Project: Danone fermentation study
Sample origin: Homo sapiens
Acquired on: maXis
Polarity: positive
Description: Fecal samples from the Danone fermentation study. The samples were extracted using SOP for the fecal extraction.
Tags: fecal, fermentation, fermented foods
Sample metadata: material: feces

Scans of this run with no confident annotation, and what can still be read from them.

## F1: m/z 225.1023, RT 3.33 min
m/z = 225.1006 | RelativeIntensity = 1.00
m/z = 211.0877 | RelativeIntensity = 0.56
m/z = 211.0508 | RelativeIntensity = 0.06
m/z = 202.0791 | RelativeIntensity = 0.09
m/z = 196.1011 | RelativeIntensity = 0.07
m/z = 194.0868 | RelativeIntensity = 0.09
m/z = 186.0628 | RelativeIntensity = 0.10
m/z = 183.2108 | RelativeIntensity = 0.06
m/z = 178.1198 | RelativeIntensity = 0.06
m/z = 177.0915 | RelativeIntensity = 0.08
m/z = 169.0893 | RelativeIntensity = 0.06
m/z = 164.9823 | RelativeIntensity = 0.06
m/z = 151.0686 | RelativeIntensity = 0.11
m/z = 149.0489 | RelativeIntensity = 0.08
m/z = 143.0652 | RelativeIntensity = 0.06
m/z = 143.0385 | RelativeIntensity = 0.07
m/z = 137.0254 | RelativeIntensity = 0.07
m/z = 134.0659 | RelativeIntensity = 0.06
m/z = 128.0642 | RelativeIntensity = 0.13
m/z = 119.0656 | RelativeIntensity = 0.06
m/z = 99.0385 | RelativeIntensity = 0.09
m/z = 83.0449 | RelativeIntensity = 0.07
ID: No confident formula. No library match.

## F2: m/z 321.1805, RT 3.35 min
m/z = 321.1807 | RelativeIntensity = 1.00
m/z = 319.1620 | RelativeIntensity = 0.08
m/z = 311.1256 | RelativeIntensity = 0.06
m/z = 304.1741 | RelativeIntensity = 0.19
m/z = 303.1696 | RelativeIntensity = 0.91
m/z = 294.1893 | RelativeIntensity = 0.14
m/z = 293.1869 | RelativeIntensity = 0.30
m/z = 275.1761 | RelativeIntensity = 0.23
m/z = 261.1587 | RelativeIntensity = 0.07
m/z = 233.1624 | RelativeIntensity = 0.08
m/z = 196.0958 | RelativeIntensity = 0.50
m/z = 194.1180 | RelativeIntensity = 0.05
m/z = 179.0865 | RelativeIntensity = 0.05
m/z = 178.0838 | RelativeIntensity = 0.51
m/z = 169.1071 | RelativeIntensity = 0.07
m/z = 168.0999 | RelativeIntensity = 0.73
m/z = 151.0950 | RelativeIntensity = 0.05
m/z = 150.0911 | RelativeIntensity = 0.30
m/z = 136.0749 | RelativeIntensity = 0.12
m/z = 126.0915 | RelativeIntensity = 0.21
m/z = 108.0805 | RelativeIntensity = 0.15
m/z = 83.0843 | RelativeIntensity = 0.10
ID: Likely formula C17H24N2O4 ([M+H]+, ion C17H25N2O4+). This scan alone may not settle the call. Estimated probability 0.76.
Assigned peaks: 321.1807 precursor | 303.1696 C17H23N2O3+ loss of H2O | 261.1587 C15H21N2O2+ loss of C2H4O2 | 196.0958 C10H14NO3+ | 150.0911 C9H12NO+ | 136.0749 C8H10NO+ | 126.0915 C7H12NO+ | 108.0805 C7H10N+ | 83.0843 C6H11+

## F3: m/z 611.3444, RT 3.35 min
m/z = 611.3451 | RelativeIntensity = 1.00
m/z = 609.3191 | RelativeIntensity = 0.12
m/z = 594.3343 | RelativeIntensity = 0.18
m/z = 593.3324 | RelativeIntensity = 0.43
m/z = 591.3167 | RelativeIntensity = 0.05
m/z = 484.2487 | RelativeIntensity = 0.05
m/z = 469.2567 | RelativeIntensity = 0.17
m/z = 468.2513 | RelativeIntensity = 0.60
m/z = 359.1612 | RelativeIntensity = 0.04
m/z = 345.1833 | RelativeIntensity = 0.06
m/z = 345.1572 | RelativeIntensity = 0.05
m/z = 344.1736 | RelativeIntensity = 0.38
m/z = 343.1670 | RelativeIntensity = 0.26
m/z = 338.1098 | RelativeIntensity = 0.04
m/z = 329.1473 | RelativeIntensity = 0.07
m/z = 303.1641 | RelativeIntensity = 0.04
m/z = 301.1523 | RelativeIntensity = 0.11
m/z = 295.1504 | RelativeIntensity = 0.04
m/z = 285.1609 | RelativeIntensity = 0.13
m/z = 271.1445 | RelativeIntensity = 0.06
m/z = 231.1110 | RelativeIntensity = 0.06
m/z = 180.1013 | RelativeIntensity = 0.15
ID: Neutral losses: H2O to 593.3324. Formula candidates: C36H48N2NaO5+ 0.17. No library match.

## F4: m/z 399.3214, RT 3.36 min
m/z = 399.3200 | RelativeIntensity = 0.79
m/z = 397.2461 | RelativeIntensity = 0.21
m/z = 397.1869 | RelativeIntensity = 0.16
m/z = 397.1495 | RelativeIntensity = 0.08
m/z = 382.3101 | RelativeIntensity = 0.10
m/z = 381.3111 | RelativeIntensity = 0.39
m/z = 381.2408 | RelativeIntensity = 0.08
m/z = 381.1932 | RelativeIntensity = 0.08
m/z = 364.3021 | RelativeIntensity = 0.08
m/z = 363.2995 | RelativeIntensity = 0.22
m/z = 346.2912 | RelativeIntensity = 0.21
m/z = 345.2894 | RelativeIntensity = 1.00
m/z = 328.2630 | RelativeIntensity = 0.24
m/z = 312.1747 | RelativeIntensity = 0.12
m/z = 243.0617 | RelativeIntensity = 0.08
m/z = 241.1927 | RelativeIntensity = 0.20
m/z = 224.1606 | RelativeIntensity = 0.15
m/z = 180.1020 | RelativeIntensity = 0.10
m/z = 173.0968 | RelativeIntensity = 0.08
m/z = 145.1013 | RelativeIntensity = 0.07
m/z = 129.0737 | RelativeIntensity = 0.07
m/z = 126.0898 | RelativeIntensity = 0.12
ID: Tentative composition C22H43N2O4+. Estimated probability 0.64.
Assigned peaks: 399.3200 precursor | 363.2995 C22H39N2O2+ loss of 2 H2O | 345.2894 C22H37N2O+ loss of 3 H2O | 328.2630 C22H34NO+ loss of H9NO3 | 145.1013 C11H13+ | 126.0898 C7H12NO+

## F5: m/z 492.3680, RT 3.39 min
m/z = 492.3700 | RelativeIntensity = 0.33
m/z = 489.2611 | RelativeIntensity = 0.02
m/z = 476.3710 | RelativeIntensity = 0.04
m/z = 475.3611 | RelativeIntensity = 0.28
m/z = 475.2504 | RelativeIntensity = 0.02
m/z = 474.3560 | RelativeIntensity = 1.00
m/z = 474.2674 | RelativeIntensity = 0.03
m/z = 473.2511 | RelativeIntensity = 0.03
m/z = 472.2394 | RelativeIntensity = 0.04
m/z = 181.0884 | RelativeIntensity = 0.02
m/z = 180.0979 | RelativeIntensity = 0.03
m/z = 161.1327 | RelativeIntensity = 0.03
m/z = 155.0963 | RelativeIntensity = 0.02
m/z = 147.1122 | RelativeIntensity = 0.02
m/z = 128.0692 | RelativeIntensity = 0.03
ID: Likely formula C29H49NO5 ([M+H]+, ion C29H50NO5+). Likely class: Steroids and steroid derivatives. Estimated probability 0.87.
Assigned peaks: 492.3700 precursor | 474.3560 C29H48NO4+ loss of H2O

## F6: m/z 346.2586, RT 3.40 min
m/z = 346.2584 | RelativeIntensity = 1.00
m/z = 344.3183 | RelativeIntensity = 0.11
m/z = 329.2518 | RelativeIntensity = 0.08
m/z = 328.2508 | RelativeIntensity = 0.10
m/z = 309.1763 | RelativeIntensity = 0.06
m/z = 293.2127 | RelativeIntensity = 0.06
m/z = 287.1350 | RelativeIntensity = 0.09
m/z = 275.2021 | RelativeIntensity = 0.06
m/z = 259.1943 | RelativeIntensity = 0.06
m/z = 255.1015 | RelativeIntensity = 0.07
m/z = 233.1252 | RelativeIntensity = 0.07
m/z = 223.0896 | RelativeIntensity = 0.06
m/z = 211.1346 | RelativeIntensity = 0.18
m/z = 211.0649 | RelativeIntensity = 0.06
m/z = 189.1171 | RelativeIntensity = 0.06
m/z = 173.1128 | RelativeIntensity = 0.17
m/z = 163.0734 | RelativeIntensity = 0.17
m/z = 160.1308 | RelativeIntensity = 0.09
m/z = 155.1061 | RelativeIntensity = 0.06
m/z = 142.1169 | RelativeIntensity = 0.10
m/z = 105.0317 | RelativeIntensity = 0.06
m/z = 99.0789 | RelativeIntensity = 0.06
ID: Tentative composition C18H36NO5+. This scan alone may not settle the call.

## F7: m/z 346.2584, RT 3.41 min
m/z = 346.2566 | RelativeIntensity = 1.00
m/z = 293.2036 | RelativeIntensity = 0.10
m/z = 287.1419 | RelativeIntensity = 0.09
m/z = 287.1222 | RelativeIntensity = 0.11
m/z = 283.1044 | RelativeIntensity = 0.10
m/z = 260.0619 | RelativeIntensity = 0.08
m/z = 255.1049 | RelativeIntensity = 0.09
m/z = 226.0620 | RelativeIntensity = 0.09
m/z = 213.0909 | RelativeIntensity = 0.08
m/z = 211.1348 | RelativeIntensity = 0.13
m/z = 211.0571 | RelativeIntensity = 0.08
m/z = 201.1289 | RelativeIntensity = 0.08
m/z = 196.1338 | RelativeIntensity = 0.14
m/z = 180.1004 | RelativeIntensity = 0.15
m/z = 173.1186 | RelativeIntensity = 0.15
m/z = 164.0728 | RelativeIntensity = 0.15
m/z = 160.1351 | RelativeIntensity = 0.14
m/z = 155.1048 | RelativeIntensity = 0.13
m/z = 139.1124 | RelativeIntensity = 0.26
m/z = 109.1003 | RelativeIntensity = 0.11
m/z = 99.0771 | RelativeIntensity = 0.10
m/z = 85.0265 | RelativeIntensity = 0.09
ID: Tentative composition C18H36NO5+. This scan alone may not settle the call.

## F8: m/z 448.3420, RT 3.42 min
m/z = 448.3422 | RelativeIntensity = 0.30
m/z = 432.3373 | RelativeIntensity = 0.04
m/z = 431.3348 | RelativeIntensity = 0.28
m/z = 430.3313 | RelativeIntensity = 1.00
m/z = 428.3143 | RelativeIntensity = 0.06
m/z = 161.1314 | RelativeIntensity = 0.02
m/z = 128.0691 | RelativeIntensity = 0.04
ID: The ion is C27H46NO4+.

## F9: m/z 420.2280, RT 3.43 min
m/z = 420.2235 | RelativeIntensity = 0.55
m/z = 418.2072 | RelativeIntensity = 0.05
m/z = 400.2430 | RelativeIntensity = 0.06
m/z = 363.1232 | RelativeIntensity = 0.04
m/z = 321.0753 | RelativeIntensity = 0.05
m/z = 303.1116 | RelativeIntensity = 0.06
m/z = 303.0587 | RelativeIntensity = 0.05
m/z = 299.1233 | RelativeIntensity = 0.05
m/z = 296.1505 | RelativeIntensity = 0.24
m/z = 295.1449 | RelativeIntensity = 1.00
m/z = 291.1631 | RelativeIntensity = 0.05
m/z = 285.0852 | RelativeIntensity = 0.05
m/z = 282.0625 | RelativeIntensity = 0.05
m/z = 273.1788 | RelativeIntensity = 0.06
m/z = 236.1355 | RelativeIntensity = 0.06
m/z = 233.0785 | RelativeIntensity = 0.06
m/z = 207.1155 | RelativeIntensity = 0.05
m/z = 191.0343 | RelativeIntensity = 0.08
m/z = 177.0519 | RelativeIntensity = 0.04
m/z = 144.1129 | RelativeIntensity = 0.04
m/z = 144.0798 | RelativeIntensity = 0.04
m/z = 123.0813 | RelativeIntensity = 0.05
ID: Likely formula C25H29N3O3 ([M+H]+, ion C25H30N3O3+).

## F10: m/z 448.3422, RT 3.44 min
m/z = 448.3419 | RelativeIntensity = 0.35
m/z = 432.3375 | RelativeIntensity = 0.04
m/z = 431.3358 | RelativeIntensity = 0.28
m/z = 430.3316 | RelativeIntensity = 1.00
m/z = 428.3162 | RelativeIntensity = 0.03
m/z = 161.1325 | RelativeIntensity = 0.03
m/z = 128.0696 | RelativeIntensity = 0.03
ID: The ion is C27H46NO4+. This scan alone may not settle the call.

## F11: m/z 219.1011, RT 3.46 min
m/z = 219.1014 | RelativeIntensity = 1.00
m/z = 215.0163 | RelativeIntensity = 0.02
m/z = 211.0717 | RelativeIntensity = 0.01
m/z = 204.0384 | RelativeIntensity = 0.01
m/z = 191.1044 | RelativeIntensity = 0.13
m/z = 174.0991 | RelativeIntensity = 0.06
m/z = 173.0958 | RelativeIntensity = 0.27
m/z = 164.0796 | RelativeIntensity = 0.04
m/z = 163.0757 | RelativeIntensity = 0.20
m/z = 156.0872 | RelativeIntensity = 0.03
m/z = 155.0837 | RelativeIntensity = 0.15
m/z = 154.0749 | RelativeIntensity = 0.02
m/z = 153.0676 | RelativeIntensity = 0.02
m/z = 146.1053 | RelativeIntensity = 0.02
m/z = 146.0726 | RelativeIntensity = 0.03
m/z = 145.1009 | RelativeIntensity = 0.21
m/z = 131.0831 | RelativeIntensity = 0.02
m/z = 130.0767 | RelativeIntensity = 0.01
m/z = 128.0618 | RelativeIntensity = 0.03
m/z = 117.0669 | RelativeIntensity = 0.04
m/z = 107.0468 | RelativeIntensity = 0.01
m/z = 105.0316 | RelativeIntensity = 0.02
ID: Likely formula C13H14O3 ([M+H]+, ion C13H15O3+). This scan alone may not settle the call. Estimated probability 0.92.
Assigned peaks: 219.1014 precursor | 173.0958 C12H13O+ loss of CH2O2 | 155.0837 C12H11+ loss of CH2O2 + H2O | 145.1009 C11H13+ loss of C2H2O3
Ranked candidates for C13H14O3 [M+H]+: 0.11 2-(2-methyl-3-oxo-1,2-dihydroinden-5-yl)propanoic acid, CC1Cc2ccc(C(C)C(=O)O)cc2C1=O | 0.89 something else

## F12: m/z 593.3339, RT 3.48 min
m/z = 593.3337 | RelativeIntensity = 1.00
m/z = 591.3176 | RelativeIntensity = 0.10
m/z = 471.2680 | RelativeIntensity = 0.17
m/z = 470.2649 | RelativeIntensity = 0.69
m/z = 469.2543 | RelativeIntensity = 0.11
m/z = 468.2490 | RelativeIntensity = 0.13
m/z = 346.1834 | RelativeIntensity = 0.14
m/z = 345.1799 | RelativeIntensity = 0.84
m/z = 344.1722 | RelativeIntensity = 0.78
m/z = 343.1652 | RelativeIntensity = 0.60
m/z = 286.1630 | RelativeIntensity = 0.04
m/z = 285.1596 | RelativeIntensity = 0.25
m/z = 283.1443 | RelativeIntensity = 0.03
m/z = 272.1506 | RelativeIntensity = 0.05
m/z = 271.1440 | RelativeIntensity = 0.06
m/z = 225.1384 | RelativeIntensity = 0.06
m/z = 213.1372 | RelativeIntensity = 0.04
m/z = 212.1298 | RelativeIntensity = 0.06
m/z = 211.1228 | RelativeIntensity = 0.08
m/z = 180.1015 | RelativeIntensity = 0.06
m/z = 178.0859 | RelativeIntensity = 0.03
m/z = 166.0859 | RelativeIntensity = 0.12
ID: Likely formula C33H44N4O6 ([M+H]+, ion C33H45N4O6+). Likely class: Tetrapyrroles and derivatives. Estimated probability 0.84.
Assigned peaks: 593.3337 precursor | 345.1799 C19H25N2O4+ | 344.1722 C19H24N2O4+• | 343.1652 C22H21N3O+• | 213.1372 C14H17N2+ | 211.1228 C14H15N2+ | 180.1015 C10H14NO2+ | 166.0859 C9H12NO2+
Ranked candidates for C33H44N4O6 [M+H]+: 0.12 CCC1=C(C)C(=O)NC1CC1=NC(=Cc2[nH]c(CC3NC(=O)C(CC)C3C)c(C)c2CCC(=O)O)C(CCC(=O)O)=C1C (in silico) | 0.04 CCC=C(C)C(Cc1[nH]c(C=C2N=C(CC3NC(=O)C(C)=C3CC)C(C)=C2CCC(=O)O)c(CCC(=O)O)c1C)NC=O | 0.84 something else

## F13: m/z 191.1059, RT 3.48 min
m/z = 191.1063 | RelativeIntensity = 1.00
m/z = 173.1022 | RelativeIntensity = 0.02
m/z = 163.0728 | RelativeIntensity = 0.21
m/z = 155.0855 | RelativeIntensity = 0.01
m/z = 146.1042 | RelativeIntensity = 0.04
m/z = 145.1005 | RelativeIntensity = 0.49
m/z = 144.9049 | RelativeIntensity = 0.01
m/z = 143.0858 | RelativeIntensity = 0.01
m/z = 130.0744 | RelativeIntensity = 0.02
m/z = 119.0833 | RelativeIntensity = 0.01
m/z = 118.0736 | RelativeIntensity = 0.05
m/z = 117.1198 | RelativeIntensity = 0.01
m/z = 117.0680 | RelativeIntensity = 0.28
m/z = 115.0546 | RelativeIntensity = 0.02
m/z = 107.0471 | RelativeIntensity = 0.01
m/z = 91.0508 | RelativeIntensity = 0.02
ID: The ion is C12H15O2+. This scan alone may not settle the call. Estimated probability 0.95.
Assigned peaks: 191.1063 precursor | 145.1005 C11H13+ loss of CH2O2

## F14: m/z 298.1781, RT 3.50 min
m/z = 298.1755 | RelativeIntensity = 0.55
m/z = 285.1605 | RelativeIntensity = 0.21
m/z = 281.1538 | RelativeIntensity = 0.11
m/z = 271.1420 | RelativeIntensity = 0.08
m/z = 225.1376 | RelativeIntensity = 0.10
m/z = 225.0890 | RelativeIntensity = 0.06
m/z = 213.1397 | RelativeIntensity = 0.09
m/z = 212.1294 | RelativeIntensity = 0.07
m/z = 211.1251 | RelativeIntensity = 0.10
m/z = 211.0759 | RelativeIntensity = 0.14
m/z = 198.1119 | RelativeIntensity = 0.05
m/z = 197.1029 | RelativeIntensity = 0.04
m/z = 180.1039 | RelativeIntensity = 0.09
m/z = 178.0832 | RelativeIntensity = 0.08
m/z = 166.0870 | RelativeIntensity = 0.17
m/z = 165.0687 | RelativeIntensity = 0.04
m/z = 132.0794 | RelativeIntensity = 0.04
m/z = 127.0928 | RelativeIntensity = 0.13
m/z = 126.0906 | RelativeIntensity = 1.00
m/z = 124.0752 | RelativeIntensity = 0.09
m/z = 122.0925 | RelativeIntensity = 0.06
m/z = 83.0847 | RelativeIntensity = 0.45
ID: Tentative composition C17H25NNaO2+. This scan alone may not settle the call. Estimated probability 0.72.
Assigned peaks: 298.1755 precursor | 178.0832 C8H13NNaO2+ | 132.0794 C9H10N+ | 126.0906 C7H12NO+ | 124.0752 C7H10NO+ | 122.0925 C6H13NNa+ | 83.0847 C6H11+
Ranked candidates for C17H25NO2 [M+Na]+: 0.13 Menthyl anthranilate, CC1CCC(C(C)C)C(OC(=O)c2ccccc2N)C1 | 0.87 something else

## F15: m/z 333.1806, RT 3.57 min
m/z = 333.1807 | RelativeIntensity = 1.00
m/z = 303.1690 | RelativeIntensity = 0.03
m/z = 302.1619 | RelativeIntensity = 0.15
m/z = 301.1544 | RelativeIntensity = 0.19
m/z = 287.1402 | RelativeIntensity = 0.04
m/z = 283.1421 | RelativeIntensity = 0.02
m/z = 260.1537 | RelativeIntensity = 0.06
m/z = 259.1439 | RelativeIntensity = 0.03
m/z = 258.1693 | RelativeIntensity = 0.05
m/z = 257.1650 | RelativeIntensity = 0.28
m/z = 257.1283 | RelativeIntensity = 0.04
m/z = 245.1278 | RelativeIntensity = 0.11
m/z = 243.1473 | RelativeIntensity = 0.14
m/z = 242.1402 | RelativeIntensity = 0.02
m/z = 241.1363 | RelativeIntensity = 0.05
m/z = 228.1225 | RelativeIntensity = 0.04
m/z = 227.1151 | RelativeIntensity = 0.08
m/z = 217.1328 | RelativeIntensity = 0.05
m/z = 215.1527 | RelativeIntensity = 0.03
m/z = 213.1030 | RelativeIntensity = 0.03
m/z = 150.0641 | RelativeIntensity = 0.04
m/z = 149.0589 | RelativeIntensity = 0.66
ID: Likely formula C18H24N2O4 ([M+H]+, ion C18H25N2O4+). Estimated probability 0.87.
Assigned peaks: 333.1807 precursor | 303.1690 C17H23N2O3+ loss of CH2O | 302.1619 C17H22N2O3+• | 245.1278 C14H17N2O2+ loss of C4H8O2 | 243.1473 C15H19N2O+ loss of C3H6O3 | 228.1225 C11H18NO4+ | 217.1328 C13H17N2O+ | 215.1527 C14H19N2+ | 149.0589 C9H9O2+
